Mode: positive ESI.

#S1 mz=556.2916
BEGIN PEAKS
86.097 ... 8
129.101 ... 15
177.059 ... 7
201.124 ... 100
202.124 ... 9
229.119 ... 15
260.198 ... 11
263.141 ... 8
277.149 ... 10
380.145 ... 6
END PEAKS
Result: Best ion formula, uncertain: C26H47NNaO8S+. Another ion of the same compound would help confirm this. Elutes at 4.7 min.
Peak formulas, by exact mass: 201.124: C12H18NaO+; 229.119: C13H18NaO2+; 260.198: C15H27NNaO+

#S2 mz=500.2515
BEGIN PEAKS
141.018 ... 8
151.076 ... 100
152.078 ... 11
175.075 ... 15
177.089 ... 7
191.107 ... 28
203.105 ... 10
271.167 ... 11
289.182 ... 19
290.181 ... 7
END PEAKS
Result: Best ion formula, uncertain: C24H38NO10+. A better scan would help confirm this. Elutes at 4.8 min.

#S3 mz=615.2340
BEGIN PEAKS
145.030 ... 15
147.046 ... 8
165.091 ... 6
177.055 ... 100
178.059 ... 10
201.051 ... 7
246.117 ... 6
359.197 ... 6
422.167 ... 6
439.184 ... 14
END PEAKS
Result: Best ion formula, uncertain: C34H35N2O9+. Elutes at 4.9 min.
Peak formulas, by exact mass: 165.091: C10H13O2+; 177.055: C10H9O3+; 359.197: C20H27N2O4+

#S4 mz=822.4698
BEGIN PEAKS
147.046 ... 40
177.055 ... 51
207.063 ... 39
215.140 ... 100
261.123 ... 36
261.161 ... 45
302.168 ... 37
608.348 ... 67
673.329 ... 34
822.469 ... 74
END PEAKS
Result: No annotation. Elutes at 4.9 min.

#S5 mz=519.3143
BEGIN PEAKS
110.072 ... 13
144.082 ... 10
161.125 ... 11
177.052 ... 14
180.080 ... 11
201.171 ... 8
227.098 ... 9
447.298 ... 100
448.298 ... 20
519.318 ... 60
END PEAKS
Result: Unassigned. Elutes at 5.0 min.

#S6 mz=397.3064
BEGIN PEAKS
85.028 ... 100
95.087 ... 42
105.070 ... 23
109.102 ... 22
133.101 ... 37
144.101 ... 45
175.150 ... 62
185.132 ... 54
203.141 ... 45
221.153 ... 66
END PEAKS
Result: By mass alone: 133.101 C10H13+, 105.070 C8H9+, 85.028 C4H5O2+. Elutes at 5.0 min.

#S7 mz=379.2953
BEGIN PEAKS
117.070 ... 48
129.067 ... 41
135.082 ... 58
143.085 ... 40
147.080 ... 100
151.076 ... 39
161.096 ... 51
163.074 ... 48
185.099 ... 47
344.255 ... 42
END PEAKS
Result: By mass alone: 143.085 C11H11+, 117.070 C9H9+. Elutes at 5.3 min.

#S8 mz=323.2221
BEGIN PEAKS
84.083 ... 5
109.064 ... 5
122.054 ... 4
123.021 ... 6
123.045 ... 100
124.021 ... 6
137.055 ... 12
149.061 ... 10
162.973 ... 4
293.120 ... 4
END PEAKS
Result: Best ion formula, uncertain: C19H31O4+. A better scan would help confirm this. Elutes at 5.4 min.

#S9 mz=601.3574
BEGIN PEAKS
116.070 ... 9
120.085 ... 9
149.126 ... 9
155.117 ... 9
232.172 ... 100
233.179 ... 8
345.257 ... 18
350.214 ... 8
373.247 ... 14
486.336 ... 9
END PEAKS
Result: Unassigned. Elutes at 5.5 min.

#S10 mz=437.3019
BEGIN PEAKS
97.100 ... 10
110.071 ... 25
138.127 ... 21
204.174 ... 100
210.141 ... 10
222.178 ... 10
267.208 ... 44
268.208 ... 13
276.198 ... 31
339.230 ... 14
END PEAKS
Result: By mass alone: 138.127 C9H16N+, 110.071 C5H8N3+, 97.100 C7H13+. Elutes at 5.7 min.

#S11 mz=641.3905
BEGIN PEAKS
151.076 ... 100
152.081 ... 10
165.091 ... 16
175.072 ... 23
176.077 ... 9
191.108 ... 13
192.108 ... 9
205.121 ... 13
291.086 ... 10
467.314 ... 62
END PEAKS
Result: C34H57O11+; most likely C34H56O11 as [M+H]+. No structure assigned. A better scan would help confirm this. Elutes at 6.0 min.
Peak formulas, by exact mass: 151.076: C9H11O2+; 165.091: C10H13O2+; 205.121: C13H17O2+; 291.086: C15H15O6+

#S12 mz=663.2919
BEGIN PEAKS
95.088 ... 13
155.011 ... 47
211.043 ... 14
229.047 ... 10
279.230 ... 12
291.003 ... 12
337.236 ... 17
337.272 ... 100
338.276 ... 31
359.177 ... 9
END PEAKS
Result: Unassigned. Elutes at 6.1 min.

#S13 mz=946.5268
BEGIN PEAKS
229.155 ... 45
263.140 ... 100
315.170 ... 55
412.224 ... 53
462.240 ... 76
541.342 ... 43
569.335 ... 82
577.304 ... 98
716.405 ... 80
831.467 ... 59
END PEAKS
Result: Not annotated. Elutes at 6.2 min.

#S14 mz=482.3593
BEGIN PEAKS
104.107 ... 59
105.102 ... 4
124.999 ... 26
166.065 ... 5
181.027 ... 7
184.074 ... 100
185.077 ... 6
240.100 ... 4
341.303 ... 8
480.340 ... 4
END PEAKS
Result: Likely the lipid LPC O-16:0 (C24H52NO6P, [M+H]+). A better scan would help confirm this. Elutes at 6.8 min.
Peak formulas, by exact mass: 104.107: C5H14NO+; 124.999: C2H6O4P+; 184.074: C5H15NO4P+; 240.100: C8H19NO5P+; 341.303: C21H41O3+

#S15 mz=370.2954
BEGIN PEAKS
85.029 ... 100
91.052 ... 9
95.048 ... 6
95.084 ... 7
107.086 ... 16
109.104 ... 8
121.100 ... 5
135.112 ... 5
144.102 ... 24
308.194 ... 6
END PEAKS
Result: C21H40NO4+; most likely C21H40NO4 as [M]+. No structure assigned. Likely class: Fatty Acyls. Elutes at 6.9 min.
Peak formulas, by exact mass: 85.029: C4H5O2+; 95.048: C6H7O+; 95.084: C7H11+; 107.086: C8H11+; 121.100: C9H13+; 144.102: C7H14NO2+

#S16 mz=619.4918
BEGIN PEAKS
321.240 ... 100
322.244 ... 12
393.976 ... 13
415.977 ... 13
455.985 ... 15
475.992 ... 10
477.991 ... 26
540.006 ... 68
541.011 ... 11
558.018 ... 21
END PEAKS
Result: Ion formula C36H68NaO6+; adduct and structure open. Some main peaks are unassigned, so the spectrum may be mixed. Elutes at 6.9 min.

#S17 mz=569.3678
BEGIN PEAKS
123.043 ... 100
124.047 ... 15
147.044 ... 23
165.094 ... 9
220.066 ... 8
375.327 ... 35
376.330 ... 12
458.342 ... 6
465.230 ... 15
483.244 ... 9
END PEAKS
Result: C31H53O9+; most likely C31H52O9 as [M+H]+. No structure assigned. A better scan would help confirm this. Elutes at 7.1 min.
Peak formulas, by exact mass: 123.043: C7H7O2+; 147.044: C9H7O2+; 375.327: C25H43O2+

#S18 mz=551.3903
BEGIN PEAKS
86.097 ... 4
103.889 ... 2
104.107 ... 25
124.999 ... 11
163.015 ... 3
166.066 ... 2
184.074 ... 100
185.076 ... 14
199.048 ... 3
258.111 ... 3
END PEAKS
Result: Ion formula C28H57NO7P+; adduct and structure open. What was isolated is the M+1 isotope of that ion. Elutes at 7.4 min.

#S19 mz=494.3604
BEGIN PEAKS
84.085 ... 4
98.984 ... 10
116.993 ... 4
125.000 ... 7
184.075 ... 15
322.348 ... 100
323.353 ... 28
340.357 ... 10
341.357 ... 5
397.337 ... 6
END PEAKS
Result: Ion formula C25H53NO6P+; adduct and structure open. A better scan would help confirm this. Elutes at 8.2 min.

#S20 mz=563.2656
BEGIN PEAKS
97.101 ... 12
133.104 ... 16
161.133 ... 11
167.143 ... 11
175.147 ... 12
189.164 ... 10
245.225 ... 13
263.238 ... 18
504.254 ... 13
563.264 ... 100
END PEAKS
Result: By mass alone: 167.143 C11H19O+, 97.101 C7H13+. Ranked ion formulas (unconfirmed): C28H44NaO8S+ (82% of fragment height). Elutes at 8.2 min.

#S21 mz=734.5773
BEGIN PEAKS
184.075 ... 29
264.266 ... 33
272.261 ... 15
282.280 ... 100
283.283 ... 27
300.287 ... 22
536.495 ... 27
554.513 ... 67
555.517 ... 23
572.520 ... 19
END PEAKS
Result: Likely the lipid HexCer 34:0;O4 (C40H79NO10, [M+H]+). A better scan would help confirm this. Elutes at 9.8 min.
Peak formulas, by exact mass: 184.075: C12H10NO+; 282.280: C18H36NO+; 536.495: C38H64O+•; 554.513: C34H68NO4+

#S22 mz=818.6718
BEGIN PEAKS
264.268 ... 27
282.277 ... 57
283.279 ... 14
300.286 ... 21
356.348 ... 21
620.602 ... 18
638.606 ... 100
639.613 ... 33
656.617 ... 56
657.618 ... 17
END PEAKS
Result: Precursor loses C6H10O5 to 656.617, C6H12O6 to 638.606. Elutes at 10.5 min.

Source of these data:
Organism: Mus musculus
MS platform: maXis
Preparation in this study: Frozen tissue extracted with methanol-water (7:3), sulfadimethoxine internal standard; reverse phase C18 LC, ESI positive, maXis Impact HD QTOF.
Sample: treatment: vehicle gavage; health: healthy; extract: methanol-water (7:3); background: antibiotic treated (ampicillin, vancomycin, neomycin, metronidazole); material: caecum; method: C18 reverse phase, ESI positive, maXis Impact HD
Project: Antibiotic Mice All Tissue
Keywords: Antibiotics, Bile Acids, Mice tissue
Accession: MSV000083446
